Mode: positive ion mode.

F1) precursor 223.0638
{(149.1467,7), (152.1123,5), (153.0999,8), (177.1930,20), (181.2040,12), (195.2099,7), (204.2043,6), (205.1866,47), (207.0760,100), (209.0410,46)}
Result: Reads as siloxane background ion. A better scan would help confirm this. Estimated probability 0.93. Elutes at 601 s.

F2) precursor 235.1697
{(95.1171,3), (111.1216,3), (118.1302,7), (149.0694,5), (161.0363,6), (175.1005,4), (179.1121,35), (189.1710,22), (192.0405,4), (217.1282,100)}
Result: The ion is C15H23O2+. A better scan would help confirm this. Some main peaks are unassigned, so the spectrum may be mixed. Elutes at 496 s.

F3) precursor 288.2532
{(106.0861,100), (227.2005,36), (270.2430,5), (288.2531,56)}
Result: Fragment formulas: 270.2430 C16H32NO2+, 227.2005 C14H27O2+, 106.0861 C4H12NO2+. Tentatively Lauryl diethanolamide, CCCCCCCCCCCC(=O)N(CCO)CCO or a related isomer (C16H33NO3, [M+H]+). Likely class: Fatty Acyls. Estimated probability 0.67. Elutes at 540 s.
Chance of each structure for C16H33NO3 [M+H]+: Lauryl diethanolamide, CCCCCCCCCCCC(=O)N(CCO)CCO 0.67; not listed 0.33

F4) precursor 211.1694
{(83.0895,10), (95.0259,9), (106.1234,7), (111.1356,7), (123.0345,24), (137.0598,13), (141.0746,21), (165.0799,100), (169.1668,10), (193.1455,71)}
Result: The ion is C13H23O2+. A better scan would help confirm this. Some main peaks are unassigned, so the spectrum may be mixed. Elutes at 610 s.

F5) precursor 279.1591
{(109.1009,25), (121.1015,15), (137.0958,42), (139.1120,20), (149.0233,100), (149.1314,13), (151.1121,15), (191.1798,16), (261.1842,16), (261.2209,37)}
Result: Fragments: 191.1798 C14H23+, 151.1121 C10H15O+, 149.0233 C8H5O3+, 139.1120 C9H15O+, 137.0958 C9H13O+, 109.1009 C8H13+. Ion C16H23O4+, likely [M+H]+ of C16H22O4; structure open. Estimated probability 1.00. Elutes at 598 s.
Chance of each structure for C16H22O4 [M+H]+: Dibutyl phthalate, CCCCOC(=O)c1ccccc1C(=O)OCCCC 0.21; Diisobutyl phthalate, CC(C)COC(=O)c1ccccc1C(=O)OCC(C)C 0.12; Octyl hydrogen phthalate, CCCCCCCCOC(=O)c1ccccc1C(=O)O 0.07; MEHP, CCCCC(CC)COC(=O)c1ccccc1C(=O)O 0.04; di-sec-butyl phthalate, CCC(C)OC(=O)c1ccccc1C(=O)OC(C)CC 0.03; not listed 0.53

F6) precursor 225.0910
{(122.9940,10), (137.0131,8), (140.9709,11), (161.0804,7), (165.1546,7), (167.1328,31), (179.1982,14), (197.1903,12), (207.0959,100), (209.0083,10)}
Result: The ion is C15H13O2+. A better scan would help confirm this. Some main peaks are unassigned, so the spectrum may be mixed. Elutes at 509 s.

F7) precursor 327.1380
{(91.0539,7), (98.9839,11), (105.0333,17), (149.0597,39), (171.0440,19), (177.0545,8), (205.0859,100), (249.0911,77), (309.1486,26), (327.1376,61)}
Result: Ion C23H19O2+, likely [M+H]+ of C23H18O2; structure open. A better scan would help confirm this. Estimated probability 0.74. Elutes at 563 s.

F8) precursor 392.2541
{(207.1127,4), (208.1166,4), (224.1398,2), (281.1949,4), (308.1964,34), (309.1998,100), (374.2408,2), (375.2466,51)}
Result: The ion is C21H34N3O4+. A better scan would help confirm this. Some main peaks are unassigned, so the spectrum may be mixed. Elutes at 616 s.

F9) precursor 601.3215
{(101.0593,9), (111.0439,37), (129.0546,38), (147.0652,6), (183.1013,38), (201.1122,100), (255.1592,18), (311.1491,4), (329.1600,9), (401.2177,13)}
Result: Fragments: 201.1122 C10H17O4+, 129.0546 C6H9O3+. [M+H]+ of C30H48O12, probably (AA-BD)3 cyclic, O=C1CCCCC(=O)OCCCCOC(=O)CCCCC(=O)OCCCCOC(=O)CCCCC(=O)OCCCCO1. Likely class: Carboxylic acids and derivatives. Estimated probability 0.80. Elutes at 544 s.
Chance of each structure for C30H48O12 [M+H]+: (AA-BD)3 cyclic, O=C1CCCCC(=O)OCCCCOC(=O)CCCCC(=O)OCCCCOC(=O)CCCCC(=O)OCCCCO1 0.80; not listed 0.20

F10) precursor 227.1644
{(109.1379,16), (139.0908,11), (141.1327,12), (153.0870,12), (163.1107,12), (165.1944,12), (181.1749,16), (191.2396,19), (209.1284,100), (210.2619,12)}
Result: The ion is C13H23O3+. A better scan would help confirm this. Some main peaks are unassigned, so the spectrum may be mixed. Elutes at 565 s.

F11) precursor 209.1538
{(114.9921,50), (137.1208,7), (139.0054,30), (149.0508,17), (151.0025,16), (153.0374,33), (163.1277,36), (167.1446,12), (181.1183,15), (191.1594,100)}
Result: The ion is C13H21O2+. A better scan would help confirm this. Some main peaks are unassigned, so the spectrum may be mixed. Elutes at 569 s.

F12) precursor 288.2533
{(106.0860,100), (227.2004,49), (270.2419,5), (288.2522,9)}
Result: Assigned ions: 270.2419 C16H32NO2+, 227.2004 C14H27O2+, 106.0860 C4H12NO2+. Tentatively Lauryl diethanolamide, CCCCCCCCCCCC(=O)N(CCO)CCO or a related isomer (C16H33NO3, [M+H]+). Likely class: Fatty Acyls. Estimated probability 0.67. Elutes at 604 s.
Chance of each structure for C16H33NO3 [M+H]+: Lauryl diethanolamide, CCCCCCCCCCCC(=O)N(CCO)CCO 0.67; not listed 0.33

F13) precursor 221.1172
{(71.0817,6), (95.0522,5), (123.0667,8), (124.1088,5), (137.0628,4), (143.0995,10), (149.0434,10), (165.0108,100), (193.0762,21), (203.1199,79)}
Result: The ion is C13H17O3+. A better scan would help confirm this. Some main peaks are unassigned, so the spectrum may be mixed. Elutes at 620 s.

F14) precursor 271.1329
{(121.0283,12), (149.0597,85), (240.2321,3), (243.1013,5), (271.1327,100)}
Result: Main product ions: 243.1013 C15H15O3+, 149.0597 C9H9O2+, 121.0283 C7H5O2+. [M+H]+ of C17H18O3, probably bis(4-ethoxyphenyl)methanone, CCOc1ccc(C(=O)c2ccc(OCC)cc2)cc1. Likely class: Benzene and substituted derivatives. Estimated probability 0.75. Elutes at 636 s.
Chance of each structure for C17H18O3 [M+H]+: bis(4-ethoxyphenyl)methanone, CCOc1ccc(C(=O)c2ccc(OCC)cc2)cc1 0.75; bis(3-ethyl-4-hydroxyphenyl)methanone, CCc1cc(C(=O)c2ccc(O)c(CC)c2)ccc1O 0.03; not listed 0.22

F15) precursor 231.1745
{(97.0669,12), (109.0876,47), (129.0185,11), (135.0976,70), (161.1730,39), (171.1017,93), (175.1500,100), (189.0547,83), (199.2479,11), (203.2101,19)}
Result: The ion is C16H23O+. A better scan would help confirm this. Some main peaks are unassigned, so the spectrum may be mixed. Elutes at 549 s.

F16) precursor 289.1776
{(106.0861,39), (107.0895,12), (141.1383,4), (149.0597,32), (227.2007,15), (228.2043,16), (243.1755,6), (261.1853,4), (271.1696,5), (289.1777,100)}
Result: Fragments with one fitting formula: 141.1383 C8H17N2+, 106.0861 C4H12NO2+. Elutes at 517 s.

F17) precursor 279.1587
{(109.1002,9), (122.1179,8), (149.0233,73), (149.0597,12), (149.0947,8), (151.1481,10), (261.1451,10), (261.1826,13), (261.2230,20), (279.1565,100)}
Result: Main product ions: 151.1481 C11H19+, 149.0597 C9H9O2+, 149.0233 C8H5O3+. Ion C16H23O4+, likely [M+H]+ of C16H22O4; structure open. Likely class: Benzene and substituted derivatives. Estimated probability 0.88. Elutes at 467 s.
Chance of each structure for C16H22O4 [M+H]+: Dibutyl phthalate, CCCCOC(=O)c1ccccc1C(=O)OCCCC 0.19; Diisobutyl phthalate, CC(C)COC(=O)c1ccccc1C(=O)OCC(C)C 0.04; Octyl hydrogen phthalate, CCCCCCCCOC(=O)c1ccccc1C(=O)O 0.03; not listed 0.74

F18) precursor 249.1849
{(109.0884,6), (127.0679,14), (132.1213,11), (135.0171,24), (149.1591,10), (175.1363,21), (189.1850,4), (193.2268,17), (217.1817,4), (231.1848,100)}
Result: The ion is C16H25O2+. A better scan would help confirm this. Some main peaks are unassigned, so the spectrum may be mixed. Elutes at 507 s.

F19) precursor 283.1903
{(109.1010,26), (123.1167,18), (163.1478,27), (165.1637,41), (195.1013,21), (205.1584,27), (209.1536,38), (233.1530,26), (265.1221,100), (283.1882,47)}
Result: Fragments: 209.1536 C13H21O2+, 205.1584 C14H21O+, 165.1637 C12H21+, 163.1478 C12H19+. Ion C16H27O4+, likely [M+H]+ of C16H26O4; structure open. Estimated probability 0.84. Elutes at 573 s.

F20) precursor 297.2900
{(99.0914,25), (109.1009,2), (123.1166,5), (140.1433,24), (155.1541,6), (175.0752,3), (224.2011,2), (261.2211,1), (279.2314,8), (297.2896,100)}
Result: Ion C18H37N2O+, likely [M+H]+ of C18H36N2O; structure open. Estimated probability 0.86. Elutes at 602 s.
Chance of each structure for C18H36N2O [M+H]+: N-(2,2,6,6-tetramethylpiperidin-4-yl)nonanamide, CCCCCCCCC(=O)NC1CC(C)(C)NC(C)(C)C1 0.16; CC1(C)CC(OC2CC(C)(C)NC(C)(C)C2)CC(C)(C)N1 0.14; CC1(C)CCCC(C)(C)N1N1C(C)(C)CC(O)CC1(C)C 0.10; not listed 0.60

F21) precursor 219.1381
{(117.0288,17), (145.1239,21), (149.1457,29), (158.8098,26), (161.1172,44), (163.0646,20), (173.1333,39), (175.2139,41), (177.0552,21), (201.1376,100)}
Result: The ion is C14H19O2+. A better scan would help confirm this. Some main peaks are unassigned, so the spectrum may be mixed. Elutes at 578 s.

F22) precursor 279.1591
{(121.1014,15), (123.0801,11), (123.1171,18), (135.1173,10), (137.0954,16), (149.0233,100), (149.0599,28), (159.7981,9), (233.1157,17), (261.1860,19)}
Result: Fragments: 149.0599 C9H9O2+, 149.0233 C8H5O3+, 137.0954 C9H13O+, 123.1171 C9H15+. Ion C16H23O4+, likely [M+H]+ of C16H22O4; structure open. Likely class: Benzene and substituted derivatives. Estimated probability 0.86. Elutes at 536 s.
Chance of each structure for C16H22O4 [M+H]+: Dibutyl phthalate, CCCCOC(=O)c1ccccc1C(=O)OCCCC 0.13; Diisobutyl phthalate, CC(C)COC(=O)c1ccccc1C(=O)OCC(C)C 0.03; not listed 0.84

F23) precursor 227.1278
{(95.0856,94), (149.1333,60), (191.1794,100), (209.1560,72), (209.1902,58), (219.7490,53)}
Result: Best ion formula, uncertain: C12H19O4+. A better scan would help confirm this. Elutes at 474 s.

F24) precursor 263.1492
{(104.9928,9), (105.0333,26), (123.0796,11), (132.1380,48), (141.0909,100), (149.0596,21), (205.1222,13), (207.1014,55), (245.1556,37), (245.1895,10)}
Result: Ion C12H23O6+, likely [M+H]+ of C12H22O6; structure open. Another ion of the same compound would help confirm this. Estimated probability 0.76. Elutes at 575 s.

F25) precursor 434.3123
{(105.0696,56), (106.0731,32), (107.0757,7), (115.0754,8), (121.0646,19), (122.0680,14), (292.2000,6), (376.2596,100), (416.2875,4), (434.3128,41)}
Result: Fragments with one fitting formula: 121.0646 C8H9O+, 115.0754 C6H11O2+, 105.0696 C8H9+. Elutes at 419 s.

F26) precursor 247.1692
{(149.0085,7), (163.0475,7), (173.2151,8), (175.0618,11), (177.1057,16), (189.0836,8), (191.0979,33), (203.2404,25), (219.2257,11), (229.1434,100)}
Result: The ion is C16H23O2+. A better scan would help confirm this. Some main peaks are unassigned, so the spectrum may be mixed. Elutes at 577 s.

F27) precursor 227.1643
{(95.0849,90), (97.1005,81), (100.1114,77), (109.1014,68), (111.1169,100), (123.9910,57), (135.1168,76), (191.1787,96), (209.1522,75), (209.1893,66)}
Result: Main product ions: 111.1169 C8H15+, 97.1005 C7H13+, 95.0849 C7H11+. The ion is C13H23O3+. Elutes at 632 s.

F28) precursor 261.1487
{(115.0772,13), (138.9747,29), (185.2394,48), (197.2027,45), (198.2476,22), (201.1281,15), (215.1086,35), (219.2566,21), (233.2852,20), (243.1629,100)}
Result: The ion is C16H21O3+. A better scan would help confirm this. Some main peaks are unassigned, so the spectrum may be mixed. Elutes at 551 s.

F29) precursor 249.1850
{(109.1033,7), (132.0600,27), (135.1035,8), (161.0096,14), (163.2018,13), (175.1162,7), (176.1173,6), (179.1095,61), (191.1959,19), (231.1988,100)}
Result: The ion is C16H25O2+. A better scan would help confirm this. Some main peaks are unassigned, so the spectrum may be mixed. Elutes at 572 s.

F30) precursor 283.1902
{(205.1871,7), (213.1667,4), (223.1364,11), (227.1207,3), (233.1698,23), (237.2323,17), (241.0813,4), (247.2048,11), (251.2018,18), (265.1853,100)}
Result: Best ion formula, uncertain: C16H27O4+. A better scan would help confirm this. Some main peaks are unassigned, so the spectrum may be mixed. Elutes at 641 s.

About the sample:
Organism or sample type: Homo sapiens
Instrument: LTQ Orbitrap Velos
Study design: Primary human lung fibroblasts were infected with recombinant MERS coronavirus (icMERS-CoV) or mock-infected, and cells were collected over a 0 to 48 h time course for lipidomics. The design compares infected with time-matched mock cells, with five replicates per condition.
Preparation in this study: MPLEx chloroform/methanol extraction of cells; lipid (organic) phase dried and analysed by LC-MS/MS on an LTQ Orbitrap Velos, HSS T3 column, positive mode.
Sample metadata: treatment: mock infection (no virus); material: primary lung fibroblasts; method: lipidomics LC-MS/MS, positive mode, HSS T3, LTQ Orbitrap Velos; time: 12 h
Study: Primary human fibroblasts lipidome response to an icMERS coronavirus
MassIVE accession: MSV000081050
